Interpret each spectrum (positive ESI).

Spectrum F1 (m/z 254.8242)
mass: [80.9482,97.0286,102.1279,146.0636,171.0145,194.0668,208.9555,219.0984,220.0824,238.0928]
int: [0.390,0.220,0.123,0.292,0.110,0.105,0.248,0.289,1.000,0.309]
Likely salt cluster ion: Cl4Na5+. tR 0.7 min.

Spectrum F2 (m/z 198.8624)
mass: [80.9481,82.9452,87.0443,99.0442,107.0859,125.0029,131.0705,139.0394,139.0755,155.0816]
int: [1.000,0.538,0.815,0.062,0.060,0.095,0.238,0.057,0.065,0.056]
Likely inorganic or metal-containing ion. A better scan would help confirm this. tR 0.6 min.

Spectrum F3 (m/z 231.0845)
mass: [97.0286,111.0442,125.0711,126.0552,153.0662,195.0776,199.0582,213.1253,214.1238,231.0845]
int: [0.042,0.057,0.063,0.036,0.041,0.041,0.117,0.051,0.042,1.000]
Ion formula C8H16NaO6+; adduct and structure open. A better scan would help confirm this. tR 0.7 min.

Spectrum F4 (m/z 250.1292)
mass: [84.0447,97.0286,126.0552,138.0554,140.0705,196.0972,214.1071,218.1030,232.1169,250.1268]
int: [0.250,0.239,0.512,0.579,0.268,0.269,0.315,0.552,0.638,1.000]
Likely formula C10H19NO6 ([M+H]+, ion C10H20NO6+). tR 0.7 min.
Assigned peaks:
  m/z 250.1268 C10H20NO6+ (precursor)
  m/z 218.1030 C9H16NO5+ (CH4O lost)
  m/z 214.1071 C10H16NO4+ (2 H2O lost)
  m/z 196.0972 C10H14NO3+ (3 H2O lost)
  m/z 140.0705 C7H10NO2+ (C3H10O4 lost)
  m/z 138.0554 C7H8NO2+ (C3H12O4 lost)
  m/z 126.0552 C6H8NO2+ (C4H12O4 lost)
  m/z 97.0286 C5H5O2+ (C5H15NO4 lost)
  m/z 84.0447 C4H6NO+ (C6H14O5 lost)

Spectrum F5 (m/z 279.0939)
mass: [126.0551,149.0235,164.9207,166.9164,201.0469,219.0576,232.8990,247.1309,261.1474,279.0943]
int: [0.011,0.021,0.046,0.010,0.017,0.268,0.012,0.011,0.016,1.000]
Best ion formula, uncertain: C18H16OP+. A better scan would help confirm this. tR 0.7 min.

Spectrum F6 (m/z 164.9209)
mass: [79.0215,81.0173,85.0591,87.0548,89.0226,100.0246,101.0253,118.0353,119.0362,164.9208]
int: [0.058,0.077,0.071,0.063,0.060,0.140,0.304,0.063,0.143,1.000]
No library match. No formula scored well. tR 0.8 min.

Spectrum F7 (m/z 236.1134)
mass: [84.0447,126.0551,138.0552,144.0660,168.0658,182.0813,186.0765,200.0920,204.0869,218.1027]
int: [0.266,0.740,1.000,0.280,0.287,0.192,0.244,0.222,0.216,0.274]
[M+H]+ of C9H17NO6; probably Methyl 2-acetamido-2-deoxy-glucopyranoside, COC1OC(CO)C(O)C(O)C1NC(C)=O or a near isomer. tR 0.8 min.
Assigned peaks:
  m/z 218.1027 C9H16NO5+ (H2O lost)
  m/z 204.0869 C8H14NO5+ (CH4O lost)
  m/z 200.0920 C9H14NO4+ (2 H2O lost)
  m/z 186.0765 C8H12NO4+ (CH6O2 lost)
  m/z 182.0813 C9H12NO3+ (3 H2O lost)
  m/z 168.0658 C8H10NO3+ (CH8O3 lost)
  m/z 144.0660 C6H10NO3+ (C3H8O3 lost)
  m/z 138.0552 C7H8NO2+ (C2H10O4 lost)
  m/z 126.0551 C6H8NO2+ (C3H10O4 lost)
  m/z 84.0447 C4H6NO+ (C5H12O5 lost)

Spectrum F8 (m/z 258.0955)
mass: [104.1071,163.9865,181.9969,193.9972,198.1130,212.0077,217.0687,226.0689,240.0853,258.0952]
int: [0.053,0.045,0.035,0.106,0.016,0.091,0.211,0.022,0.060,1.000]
[M+Na]+ of C9H17NO6; a weak lead is Methyl 2-acetamido-2-deoxy-glucopyranoside, COC1OC(CO)C(O)C(O)C1NC(C)=O or something close to it. Another ion of the same compound would help confirm this. tR 0.7 min.
Assigned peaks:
  m/z 258.0952 C9H17NNaO6+ (precursor)
  m/z 240.0853 C9H15NNaO5+ (H2O lost)
  m/z 226.0689 C8H13NNaO5+ (CH4O lost)
  m/z 217.0687 C7H14NaO6+ (C2H3N lost)
  m/z 104.1071 C5H14NO+ (C4H3NaO5 lost)

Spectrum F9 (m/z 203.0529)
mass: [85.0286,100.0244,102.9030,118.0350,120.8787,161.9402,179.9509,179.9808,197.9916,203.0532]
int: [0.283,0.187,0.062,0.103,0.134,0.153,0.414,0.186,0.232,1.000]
Best ion formula, uncertain: C6H12NaO6+. tR 0.7 min.

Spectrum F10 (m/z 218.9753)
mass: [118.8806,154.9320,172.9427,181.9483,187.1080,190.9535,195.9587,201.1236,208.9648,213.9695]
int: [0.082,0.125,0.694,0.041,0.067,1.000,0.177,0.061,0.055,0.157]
Likely inorganic or metal-containing ion. tR 0.7 min.

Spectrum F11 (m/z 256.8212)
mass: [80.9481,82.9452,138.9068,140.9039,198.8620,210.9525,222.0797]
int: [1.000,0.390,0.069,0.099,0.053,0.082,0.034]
Likely inorganic or metal-containing ion. tR 0.6 min.

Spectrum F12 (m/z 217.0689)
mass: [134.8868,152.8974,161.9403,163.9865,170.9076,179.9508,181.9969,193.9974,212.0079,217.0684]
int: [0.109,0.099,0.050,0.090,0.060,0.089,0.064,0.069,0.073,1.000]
Best ion formula, uncertain: C7H14NaO6+. A better scan would help confirm this. tR 0.7 min.

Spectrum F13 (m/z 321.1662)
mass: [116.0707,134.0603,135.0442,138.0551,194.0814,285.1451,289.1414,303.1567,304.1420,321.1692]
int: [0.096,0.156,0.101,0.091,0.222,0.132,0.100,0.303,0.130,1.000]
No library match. No formula scored well. Precursor loses H2O to 303.1567, CH4O to 289.1414, 2 H2O to 285.1451. By mass alone: 116.0707 C5H10NO2+. tR 0.9 min.

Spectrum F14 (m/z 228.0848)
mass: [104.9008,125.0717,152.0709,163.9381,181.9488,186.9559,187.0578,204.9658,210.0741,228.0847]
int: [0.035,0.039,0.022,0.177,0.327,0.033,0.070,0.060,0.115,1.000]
Best ion formula, uncertain: C8H15NNaO5+. A better scan would help confirm this. tR 0.7 min.

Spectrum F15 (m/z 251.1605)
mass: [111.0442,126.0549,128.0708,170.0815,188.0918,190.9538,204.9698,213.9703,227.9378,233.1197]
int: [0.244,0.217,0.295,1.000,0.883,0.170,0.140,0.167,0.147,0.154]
Likely formula C10H19NO5 ([M+NH4]+, ion C10H23N2O5+). tR 0.8 min.
Assigned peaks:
  m/z 188.0918 C8H14NO4+ (C2H9NO lost)
  m/z 170.0815 C8H12NO3+ (C2H11NO2 lost)
  m/z 128.0708 C6H10NO2+ (C4H13NO3 lost)
  m/z 126.0549 C6H8NO2+ (C4H15NO3 lost)
  m/z 111.0442 C6H7O2+ (C4H16N2O3 lost)

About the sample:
Source given for the study: environmental samples
Mass spectrometer: Q Exactive
Preparation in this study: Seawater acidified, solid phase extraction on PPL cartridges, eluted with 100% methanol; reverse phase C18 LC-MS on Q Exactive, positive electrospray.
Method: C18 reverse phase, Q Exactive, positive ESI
Extract: solid phase extraction (PPL), methanol
Material: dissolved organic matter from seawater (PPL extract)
Title: Lab ETNP 2017 and 2018
